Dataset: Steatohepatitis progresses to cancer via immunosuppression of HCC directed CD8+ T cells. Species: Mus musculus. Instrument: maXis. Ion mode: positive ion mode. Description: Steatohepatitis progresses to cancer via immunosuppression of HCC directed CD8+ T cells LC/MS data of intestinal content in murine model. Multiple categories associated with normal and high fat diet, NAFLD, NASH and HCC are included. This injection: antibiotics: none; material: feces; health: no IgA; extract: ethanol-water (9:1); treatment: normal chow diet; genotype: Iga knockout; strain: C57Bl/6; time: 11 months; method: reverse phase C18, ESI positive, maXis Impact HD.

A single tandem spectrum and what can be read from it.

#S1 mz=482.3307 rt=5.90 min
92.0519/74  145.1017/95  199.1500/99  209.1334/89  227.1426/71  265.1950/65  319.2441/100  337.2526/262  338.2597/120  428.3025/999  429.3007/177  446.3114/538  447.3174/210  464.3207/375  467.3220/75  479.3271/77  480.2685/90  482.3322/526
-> The ion is C27H48NO4S+. This scan alone may not settle the call.
